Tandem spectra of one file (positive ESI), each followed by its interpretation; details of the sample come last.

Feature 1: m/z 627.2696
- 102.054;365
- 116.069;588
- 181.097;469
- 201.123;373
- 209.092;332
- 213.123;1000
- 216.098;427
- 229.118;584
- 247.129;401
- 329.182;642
Small ions: 116.069 C5H10NO2+, 102.054 C4H8NO2+. Elutes at 4.1 min.

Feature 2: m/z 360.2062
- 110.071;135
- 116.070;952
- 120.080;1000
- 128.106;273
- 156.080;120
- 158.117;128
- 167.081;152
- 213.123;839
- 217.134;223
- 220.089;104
Small ions: 116.070 C5H10NO2+. Elutes at 4.3 min.

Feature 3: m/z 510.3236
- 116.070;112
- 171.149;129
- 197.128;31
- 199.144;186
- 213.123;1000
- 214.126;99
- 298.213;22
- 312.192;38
[M+H]+ of C25H43N5O6; probably CC(C)C(N)C(=O)NC(C(=O)NC(C(=O)N1CCCC1C(=O)N1CCCC1C(=O)O)C(C)C)C(C)C or a near isomer. Class: Polypeptides. Elutes at 4.4 min.
Peak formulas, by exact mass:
116.070 C5H10NO2+
171.149 C9H19N2O+
199.144 C10H19N2O2+
213.123 C10H17N2O3+
Structure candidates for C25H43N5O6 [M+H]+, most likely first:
CC(C)C(N)C(=O)NC(C(=O)NC(C(=O)N1CCCC1C(=O)N1CCCC1C(=O)O)C(C)C)C(C)C 0.78
not listed 0.22

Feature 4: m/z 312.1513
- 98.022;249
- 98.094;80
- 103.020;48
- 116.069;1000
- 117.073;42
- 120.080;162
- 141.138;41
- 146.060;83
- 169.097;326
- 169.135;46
Ion C14H22N3O5+, likely [M+H]+ of C14H21N3O5; structure open. Class: Carboxylic acids and derivatives. Elutes at 4.2 min.
Peak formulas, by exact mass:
98.022 C4H4NO2+
98.094 C6H12N+
116.069 C5H10NO2+
120.080 C8H10N+
141.138 C8H17N2+
146.060 C9H8NO+
169.097 C8H13N2O2+

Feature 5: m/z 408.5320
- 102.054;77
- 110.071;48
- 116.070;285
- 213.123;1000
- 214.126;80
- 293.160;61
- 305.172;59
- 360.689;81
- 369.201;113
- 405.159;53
Small ions: 116.070 C5H10NO2+, 102.054 C4H8NO2+. Elutes at 4.1 min.

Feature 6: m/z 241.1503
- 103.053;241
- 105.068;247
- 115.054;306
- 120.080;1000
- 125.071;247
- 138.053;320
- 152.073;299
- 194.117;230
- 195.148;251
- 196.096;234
Ion formula probably C12H21N2O3+. This spectrum alone may not be enough to confirm it. Elutes at 4.2 min.
Peak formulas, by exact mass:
103.053 C8H7+
105.068 C8H9+
115.054 C9H7+
120.080 C8H10N+
125.071 C6H9N2O+
138.053 C7H8NO2+
194.117 C11H16NO2+ loss of CH5NO
195.148 C11H19N2O+ loss of CH2O2
196.096 C10H14NO3+ loss of C2H7N
Structure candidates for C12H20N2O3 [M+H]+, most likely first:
Gallaecimonamide B, COC12CCCN1C(=O)C(CC(C)C)NC2=O 0.09
Methylcordysinin A, COC1CCC2C(=O)NC(CC(C)C)C(=O)N12 0.06
not listed 0.85

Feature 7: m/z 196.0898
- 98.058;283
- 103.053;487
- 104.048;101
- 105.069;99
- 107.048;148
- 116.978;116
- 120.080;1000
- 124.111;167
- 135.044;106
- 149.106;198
Tentative formulas, best first: C9H14N3S+, score 0.09. Elutes at 4.3 min.

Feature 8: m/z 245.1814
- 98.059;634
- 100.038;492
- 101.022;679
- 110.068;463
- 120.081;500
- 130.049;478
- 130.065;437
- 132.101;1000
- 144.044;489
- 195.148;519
Tentative formulas, best first: C12H25N2O3+, score 0.13. Elutes at 4.0 min.

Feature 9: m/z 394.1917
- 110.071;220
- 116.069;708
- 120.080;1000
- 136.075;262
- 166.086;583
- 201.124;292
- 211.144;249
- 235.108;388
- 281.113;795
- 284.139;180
[M+H]+ of C19H27N3O6; a weak lead is Glu-Val-Phe, CC(C)C(NC(=O)C(N)CCC(=O)O)C(=O)NC(Cc1ccccc1)C(=O)O or something close to it. Elutes at 4.3 min.
Peak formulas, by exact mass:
110.071 C5H8N3+
116.069 C5H10NO2+
120.080 C8H10N+
136.075 C8H10NO+
166.086 C9H12NO2+
201.124 C9H17N2O3+
211.144 C11H19N2O2+
284.139 C16H18N3O2+
Structure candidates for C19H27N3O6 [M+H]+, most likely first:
Glu-Val-Phe, CC(C)C(NC(=O)C(N)CCC(=O)O)C(=O)NC(Cc1ccccc1)C(=O)O 0.11
not listed 0.89

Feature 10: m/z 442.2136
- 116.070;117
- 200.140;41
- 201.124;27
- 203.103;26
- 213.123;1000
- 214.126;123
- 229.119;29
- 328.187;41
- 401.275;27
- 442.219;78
Tentative formulas, best first: C24H32N3O3S+, score 0.17. Small ions: 116.070 C5H10NO2+. Elutes at 4.1 min.

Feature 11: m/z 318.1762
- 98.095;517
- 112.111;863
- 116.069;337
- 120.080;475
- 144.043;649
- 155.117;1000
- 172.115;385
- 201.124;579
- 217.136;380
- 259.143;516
Small ions: 116.069 C5H10NO2+, 112.111 C7H14N+, 98.095 C6H12N+. Elutes at 4.3 min.

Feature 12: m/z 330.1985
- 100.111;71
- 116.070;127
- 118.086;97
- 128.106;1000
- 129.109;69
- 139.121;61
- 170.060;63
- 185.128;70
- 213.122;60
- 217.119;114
Ion formula probably C15H28N3O5+. Elutes at 4.3 min.
Peak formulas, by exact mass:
100.111 C6H14N+
116.070 C5H10NO2+
118.086 C5H12NO2+
128.106 C7H14NO+
139.121 C8H15N2+
170.060 C11H8NO+
185.128 C9H17N2O2+
213.122 C10H17N2O3+

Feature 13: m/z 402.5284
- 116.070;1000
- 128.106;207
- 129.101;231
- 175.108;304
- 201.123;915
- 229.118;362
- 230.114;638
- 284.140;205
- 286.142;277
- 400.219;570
Small ions: 116.070 C5H10NO2+. Elutes at 4.1 min.

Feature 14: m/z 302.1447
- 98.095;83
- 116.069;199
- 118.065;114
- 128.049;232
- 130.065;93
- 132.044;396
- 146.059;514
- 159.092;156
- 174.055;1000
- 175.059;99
Small ions: 116.069 C5H10NO2+, 98.095 C6H12N+. Elutes at 4.3 min.

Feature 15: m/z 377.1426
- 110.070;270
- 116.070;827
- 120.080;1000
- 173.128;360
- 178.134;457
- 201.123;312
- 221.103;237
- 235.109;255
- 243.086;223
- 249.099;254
[M+H]+ of C17H20N4O6; best candidate, uncertain: Riboflavin, Cc1cc2nc3c(=O)[nH]c(=O)nc-3n(CC(O)C(O)C(O)CO)c2cc1C. A better scan would help confirm this. Elutes at 4.2 min.
Peak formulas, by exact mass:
110.070 C5H8N3+
116.070 C5H10NO2+
120.080 C8H10N+
178.134 C10H16N3+
201.123 C9H17N2O3+
Structure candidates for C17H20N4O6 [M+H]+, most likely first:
Riboflavin, Cc1cc2nc3c(=O)[nH]c(=O)nc-3n(CC(O)C(O)C(O)CO)c2cc1C 0.67
Cc1cc2nc(-c3nnco3)c(=O)n(CC(O)C(O)C(O)CO)c2cc1C 0.07
Cc1cc2nc3[nH]c(=O)n(CC(O)C(O)C(O)CO)c(=O)c3nc2cc1C 0.04
Cc1cccc2c1nc1c(=O)n(C)c(=O)nc-1n2CC(O)C(O)C(O)CO 0.03
not listed 0.19

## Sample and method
Sample origin: Photorhabdus or Xenorhabdus
Instrument: impact
Preparation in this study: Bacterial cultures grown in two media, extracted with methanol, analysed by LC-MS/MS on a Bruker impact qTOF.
Extract: methanol
Method: Bruker impact qTOF LC-MS/MS
Material: bacterial culture extract
Data set: PhotoXeno Thai screen
Tags: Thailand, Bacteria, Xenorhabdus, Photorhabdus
